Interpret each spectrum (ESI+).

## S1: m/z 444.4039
[132.1044, 11] / [146.1198, 8] / [194.1398, 2] / [294.3145, 3] / [338.3406, 13] C22H44NO+ loss of C4H10O3 / [339.3380, 3] / [382.3672, 99] C24H48NO2+ loss of C2H6O2 / [383.3690, 26] / [384.3739, 3] / [444.4026, 100] precursor
Annotation: Tentatively CCCCCCCCC=CCCCCCCCCN(CCOCCO)CCOCCO or a related isomer (C26H53NO4, [M+H]+). Class: Organonitrogen compounds. (p = 0.66). Retention 6.3 min.
Candidates for C26H53NO4 [M+H]+, with the chance of each: 0.66 CCCCCCCCC=CCCCCCCCCN(CCOCCO)CCOCCO | 0.05 CCCCCCCCC=CCCCCCCCCN(C(C)OCCO)C(C)OCCO | 0.29 something else

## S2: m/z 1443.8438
[115.0886, 19] / [169.1344, 15] C9H17N2O+ / [226.1174, 45] / [231.0961, 15] / [327.1625, 23] / [558.2906, 25] / [575.3179, 18] / [932.4740, 53] / [933.4753, 24] / [1443.8423, 100] precursor
Annotation: Ion C69H115N14O19+, likely [M+H]+ of C69H114N14O19; structure open. (p = 0.76). Retention 5.7 min.

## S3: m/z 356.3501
[102.0932, 1] / [106.0899, 4] / [294.3138, 1] C20H40N+ loss of C2H6O2 / [312.3267, 2] C20H42NO+ loss of C2H4O / [313.3288, 1] / [338.3405, 12] C22H44NO+ loss of H2O / [339.3434, 3] / [340.3496, 1] / [356.3505, 100] precursor
Annotation: Tentatively n-oleyldiethanolamine, CCCCCCCCC=CCCCCCCCCN(CCO)CCO or a related isomer (C22H45NO2, [M+H]+). Class: Organonitrogen compounds. (p = 0.67). Retention 6.2 min.
Candidates for C22H45NO2 [M+H]+, with the chance of each: 0.67 n-oleyldiethanolamine, CCCCCCCCC=CCCCCCCCCN(CCO)CCO | 0.33 something else

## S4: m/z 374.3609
[102.0943, 8] / [146.1178, 2] / [150.1150, 2] / [268.3003, 3] / [312.3245, 100] C20H42NO+ loss of C2H6O2 / [313.3279, 20] / [314.3301, 3] / [356.3528, 8] C22H46NO2+ loss of H2O / [357.3527, 2] / [374.3606, 85] precursor
Annotation: [M+H]+ of C22H47NO3; probably 2-[hexadecyl-[2-(2-hydroxyethoxy)ethyl]amino]ethanol, CCCCCCCCCCCCCCCCN(CCO)CCOCCO or a near isomer. Class: Organonitrogen compounds. (p = 0.72). Retention 6.1 min.
Candidates for C22H47NO3 [M+H]+, with the chance of each: 0.72 2-[hexadecyl-[2-(2-hydroxyethoxy)ethyl]amino]ethanol, CCCCCCCCCCCCCCCCN(CCO)CCOCCO | 0.28 something else

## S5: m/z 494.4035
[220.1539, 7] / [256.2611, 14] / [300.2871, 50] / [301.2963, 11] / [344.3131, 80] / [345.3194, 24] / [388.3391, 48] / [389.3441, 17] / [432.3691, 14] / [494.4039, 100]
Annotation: Composition C26H56NO7+; not identified further. This scan alone may not settle the call. Retention 5.1 min.

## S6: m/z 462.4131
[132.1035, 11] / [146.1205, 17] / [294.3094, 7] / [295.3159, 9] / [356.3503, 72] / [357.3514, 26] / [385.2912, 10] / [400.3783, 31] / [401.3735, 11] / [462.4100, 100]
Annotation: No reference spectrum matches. Formula candidates: C26H56NO5+ (41% of fragment height). By mass alone: 132.1035 C6H14NO2+. Retention 6.1 min.

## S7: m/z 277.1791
[131.0887, 12] / [159.0893, 9] / [159.1188, 17] / [177.0936, 17] / [179.1067, 42] C11H15O2+ loss of C6H10O / [180.1161, 10] / [219.1392, 13] C14H19O2+ loss of C3H6O / [221.1175, 18] C13H17O3+ loss of C4H8 / [235.1685, 100] C15H23O2+ loss of C2H2O / [236.1743, 21]
Annotation: Ion C17H25O3+, likely [M+H]+ of C17H24O3; structure open. (p = 0.81). Retention 6.2 min.

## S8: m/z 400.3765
[102.0957, 7] / [132.1045, 2] / [150.1133, 1] / [312.3286, 2] / [338.3397, 92] C22H44NO+ loss of C2H6O2 / [339.3430, 20] / [340.3461, 2] / [382.3659, 8] C24H48NO2+ loss of H2O / [383.3678, 2] / [400.3766, 100] precursor
Annotation: [M+H]+ of C24H49NO3; probably CCCCCCCCC=CCCCCCCCCN(CCO)CCOCCO or a near isomer. (p = 0.71). Retention 6.3 min.
Candidates for C24H49NO3 [M+H]+, with the chance of each: 0.71 CCCCCCCCC=CCCCCCCCCN(CCO)CCOCCO | 0.29 something else

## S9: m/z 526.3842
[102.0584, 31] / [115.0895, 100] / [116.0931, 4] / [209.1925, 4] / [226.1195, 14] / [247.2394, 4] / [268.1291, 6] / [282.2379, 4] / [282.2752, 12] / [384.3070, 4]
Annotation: Ion C28H52N3O6+, likely [M+H]+ of C28H51N3O6; structure open. Some main peaks are unassigned, so the spectrum may be mixed. Retention 6.4 min.

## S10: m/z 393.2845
[209.1289, 5] C11H17N2O2+ loss of C10H20N2O / [275.1726, 3] / [292.2002, 10] C16H26N3O2+ loss of C5H11NO / [293.1843, 8] C16H25N2O3+ loss of C5H12N2 / [294.1906, 1] / [302.1857, 13] / [303.1876, 3] / [376.2574, 100] C21H34N3O3+ loss of NH3 / [377.2614, 19] / [378.2610, 3]
Annotation: [M+NH4]+ of C21H33N3O3; best candidate, uncertain: CC(C)(C)C(=O)Nc1cc(NC(=O)C(C)(C)C)cc(NC(=O)C(C)(C)C)c1. Class: Benzene and substituted derivatives. (p = 0.67). Retention 5.2 min.
Candidates for C21H33N3O3 [M+NH4]+, with the chance of each: 0.67 CC(C)(C)C(=O)Nc1cc(NC(=O)C(C)(C)C)cc(NC(=O)C(C)(C)C)c1 | 0.05 N-[3,5-bis(2-methylbutanoylamino)phenyl]-2-methylbutanamide, CCC(C)C(=O)Nc1cc(NC(=O)C(C)CC)cc(NC(=O)C(C)CC)c1 | 0.28 something else

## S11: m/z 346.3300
[102.0949, 9] / [132.1044, 2] / [150.1153, 1] / [240.2677, 3] / [258.2809, 1] / [284.2939, 100] C18H38NO+ loss of C2H6O2 / [285.2976, 18] / [328.3203, 7] C20H42NO2+ loss of H2O / [329.3234, 2] / [346.3299, 71] precursor
Annotation: Tentatively 2-[2-(2-hydroxyethoxy)ethyl-tetradecylamino]ethanol, CCCCCCCCCCCCCCN(CCO)CCOCCO or a related isomer (C20H43NO3, [M+H]+). Class: Organonitrogen compounds. (p = 0.63). Retention 5.5 min.
Candidates for C20H43NO3 [M+H]+, with the chance of each: 0.63 2-[2-(2-hydroxyethoxy)ethyl-tetradecylamino]ethanol, CCCCCCCCCCCCCCN(CCO)CCOCCO | 0.37 something else

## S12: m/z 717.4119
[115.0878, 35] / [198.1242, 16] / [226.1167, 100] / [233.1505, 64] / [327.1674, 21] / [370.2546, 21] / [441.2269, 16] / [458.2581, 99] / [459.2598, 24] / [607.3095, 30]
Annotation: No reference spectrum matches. No formula scored well. By mass alone: 115.0878 C5H11N2O+. Retention 5.1 min.

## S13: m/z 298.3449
[95.0836, 1] / [107.0924, 1] / [151.9449, 1] / [157.1826, 1] / [158.1919, 11] C10H24N+ loss of C10H20 / [184.2054, 2] C12H26N+ loss of C8H18 / [186.2226, 20] C12H28N+ loss of C8H16 / [187.2267, 2] / [276.9242, 1] / [298.3454, 100] precursor
Annotation: Tentative composition C20H44N+. This scan alone may not settle the call. (p = 0.78). Retention 6.3 min.

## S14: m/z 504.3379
[98.0676, 7] / [137.0714, 44] C7H9N2O+ / [153.0306, 6] / [238.2515, 8] C16H32N+ / [248.0862, 7] / [385.1656, 6] / [433.1967, 10] / [451.2141, 7] / [501.2675, 7] / [504.3436, 100] precursor
Annotation: Tentative composition C26H47N3NaO5+. This ion alone may not settle the call. (p = 0.57). Retention 6.4 min.

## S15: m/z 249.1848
[124.0903, 14] / [137.0638, 20] / [138.0669, 5] / [149.0859, 4] / [175.1123, 4] / [193.1221, 100] C12H17O2+ loss of C4H8 / [194.1300, 13] / [195.1248, 4] / [213.0040, 4] / [249.1858, 27] precursor
Annotation: [M+H]+ of C16H24O2; best candidate, uncertain: 3',5'-Bis(tert-butyl)-4'-hydroxyacetophenone, CC(=O)c1cc(C(C)(C)C)c(O)c(C(C)(C)C)c1. This scan alone may not settle the call. (p = 0.62). Retention 6.1 min.
Candidates for C16H24O2 [M+H]+, with the chance of each: 0.62 3',5'-Bis(tert-butyl)-4'-hydroxyacetophenone, CC(=O)c1cc(C(C)(C)C)c(O)c(C(C)(C)C)c1 | 0.38 something else

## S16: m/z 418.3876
[132.1034, 10] C6H14NO2+ / [146.1208, 9] / [268.2961, 3] / [294.3168, 2] / [312.3261, 9] C20H42NO+ loss of C4H10O3 / [356.2907, 2] / [356.3506, 100] C22H46NO2+ loss of C2H6O2 / [357.3543, 24] / [358.3593, 3] / [418.3873, 83] precursor
Annotation: Tentatively CCCCCCCCCCCCCCCCN(CCOCCO)CCOCCO or a related isomer (C24H51NO4, [M+H]+). Class: Organonitrogen compounds. (p = 0.68). Retention 6.1 min.
Candidates for C24H51NO4 [M+H]+, with the chance of each: 0.68 CCCCCCCCCCCCCCCCN(CCOCCO)CCOCCO | 0.32 something else

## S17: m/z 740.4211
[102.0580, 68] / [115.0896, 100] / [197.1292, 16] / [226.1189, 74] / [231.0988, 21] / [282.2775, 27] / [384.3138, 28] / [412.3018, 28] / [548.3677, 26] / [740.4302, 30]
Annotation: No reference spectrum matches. No formula scored well. Retention 6.0 min.

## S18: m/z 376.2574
[208.1447, 7] C11H18N3O+ loss of C10H16O2 / [209.1298, 26] C11H17N2O2+ loss of C10H17NO / [218.1279, 17] C12H16N3O+ loss of C9H18O2 / [219.1109, 8] / [275.1747, 15] C16H23N2O2+ loss of C5H11NO / [292.2011, 41] C16H26N3O2+ loss of C5H8O / [293.1845, 23] C16H25N2O3+ loss of C5H9N / [302.1852, 39] C17H24N3O2+ loss of C4H10O / [303.1870, 10] / [376.2580, 100] precursor
Annotation: [M+H]+ of C21H33N3O3; best candidate, uncertain: CC(C)(C)C(=O)Nc1cc(NC(=O)C(C)(C)C)cc(NC(=O)C(C)(C)C)c1. Class: Benzene and substituted derivatives. (p = 0.70). Retention 5.2 min.
Candidates for C21H33N3O3 [M+H]+, with the chance of each: 0.70 CC(C)(C)C(=O)Nc1cc(NC(=O)C(C)(C)C)cc(NC(=O)C(C)(C)C)c1 | 0.30 something else

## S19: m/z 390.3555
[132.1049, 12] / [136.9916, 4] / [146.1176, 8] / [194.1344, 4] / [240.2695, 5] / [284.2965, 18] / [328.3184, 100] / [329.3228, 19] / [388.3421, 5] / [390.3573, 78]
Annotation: Composition C22H48NO4+; not identified further. This scan alone may not settle the call. Retention 5.6 min.

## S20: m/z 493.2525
[136.0716, 9] / [150.1065, 8] / [176.9962, 8] / [195.0019, 100] C3H9NaO6P+ / [196.0040, 10] / [243.2090, 8] / [260.1397, 9] / [298.0421, 8] / [299.2568, 60] C18H35O3+ loss of C3H8NaO6P / [381.1437, 11]
Annotation: Probably LPG 15:0, C21H43O9P, as [M+Na]+. This scan alone may not settle the call. (p = 0.86). Retention 5.6 min.

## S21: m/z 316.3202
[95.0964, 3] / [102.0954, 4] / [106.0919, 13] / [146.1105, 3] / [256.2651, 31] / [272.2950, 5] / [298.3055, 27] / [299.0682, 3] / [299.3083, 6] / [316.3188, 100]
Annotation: Tentative composition C19H42NO2+. Retention 5.8 min.

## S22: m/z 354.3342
[95.0905, 3] / [106.0896, 4] / [109.1078, 1] / [118.0944, 1] / [212.2004, 1] C13H26NO+ loss of C9H18O / [292.2997, 1] C20H38N+ loss of C2H6O2 / [310.3095, 2] C20H40NO+ loss of C2H4O / [336.3271, 12] C22H42NO+ loss of H2O / [337.3221, 2] / [354.3347, 100] precursor
Annotation: Tentative composition C22H44NO2+. This scan alone may not settle the call. (p = 0.78). Retention 6.0 min.

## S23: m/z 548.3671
[137.0704, 23] C7H9N2O+ / [163.1121, 7] C11H15O+ / [211.1071, 4] / [259.9040, 4] / [290.1149, 5] / [308.1200, 20] C12H19N3NaO5+ / [309.1258, 6] / [406.2865, 6] C26H36N3O+ loss of C2H15NaO5 / [434.2791, 4] / [548.3661, 100] precursor
Annotation: Ion C28H51N3NaO6+, likely [M+Na]+ of C28H51N3O6; structure open. This ion alone may not settle the call. (p = 0.74). Retention 6.4 min.

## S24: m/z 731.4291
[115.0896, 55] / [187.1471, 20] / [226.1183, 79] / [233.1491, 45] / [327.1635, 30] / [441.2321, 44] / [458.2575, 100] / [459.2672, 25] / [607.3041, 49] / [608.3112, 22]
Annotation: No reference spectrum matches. No formula scored well. Retention 5.5 min.

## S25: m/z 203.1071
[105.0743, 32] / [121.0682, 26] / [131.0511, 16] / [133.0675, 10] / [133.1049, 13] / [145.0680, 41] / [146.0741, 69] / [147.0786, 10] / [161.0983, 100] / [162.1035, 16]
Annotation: Composition C13H15O2+; not identified further. This scan alone may not settle the call. Some main peaks are unassigned, so the spectrum may be mixed. Retention 6.2 min.

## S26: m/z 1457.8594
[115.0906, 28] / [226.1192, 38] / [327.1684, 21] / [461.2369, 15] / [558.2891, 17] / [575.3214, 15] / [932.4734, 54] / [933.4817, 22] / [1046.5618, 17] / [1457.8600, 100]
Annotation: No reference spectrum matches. No formula scored well. Retention 5.9 min.

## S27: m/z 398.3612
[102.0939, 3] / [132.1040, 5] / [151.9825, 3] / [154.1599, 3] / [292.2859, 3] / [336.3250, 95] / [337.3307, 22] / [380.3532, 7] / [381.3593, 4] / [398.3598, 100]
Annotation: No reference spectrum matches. Formula candidates: C24H48NO3+ (43% of fragment height). If right, neutral C24H47NO3, [M+H]+. If C24H48NO3+: fragments: 380.3532 C24H46NO2+, 336.3250 C22H42NO+. Retention 5.9 min.

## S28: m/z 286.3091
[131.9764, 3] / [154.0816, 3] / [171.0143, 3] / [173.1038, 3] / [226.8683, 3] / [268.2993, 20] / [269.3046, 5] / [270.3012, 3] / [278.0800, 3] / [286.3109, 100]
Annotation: Composition C18H40NO+; not identified further. This scan alone may not settle the call. Retention 6.1 min.

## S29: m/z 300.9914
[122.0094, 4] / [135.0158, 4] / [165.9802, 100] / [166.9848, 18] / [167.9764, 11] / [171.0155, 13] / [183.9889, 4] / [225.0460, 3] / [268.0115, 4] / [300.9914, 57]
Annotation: Composition C14H9N2S3+; not identified further. This scan alone may not settle the call. Some main peaks are unassigned, so the spectrum may be mixed. Retention 6.3 min.

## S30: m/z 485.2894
[105.0732, 5] / [109.0689, 7] / [111.0804, 4] C7H11O+ / [133.1029, 100] C10H13+ / [134.1088, 12] / [141.0904, 4] C8H13O2+ / [147.0803, 6] C10H11O+ / [148.0834, 4] / [149.0993, 30] / [153.0899, 8]
Annotation: [M+H]+ of C29H40O6, probably CCCc1ccc(C2OC(C(O)CO)C3OC(c4ccc(CCC)cc4)OC(CCC)C3O2)cc1. This scan alone may not settle the call. (p = 0.73). Retention 6.5 min.
Candidates for C29H40O6 [M+H]+, with the chance of each: 0.73 CCCc1ccc(C2OC(C(O)CO)C3OC(c4ccc(CCC)cc4)OC(CCC)C3O2)cc1 | 0.27 something else

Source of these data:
Organism: Bacillus subtilis
Mass spectrometer: maXis
Genotype: morphotype T
Strain: EA-CB0015
Project: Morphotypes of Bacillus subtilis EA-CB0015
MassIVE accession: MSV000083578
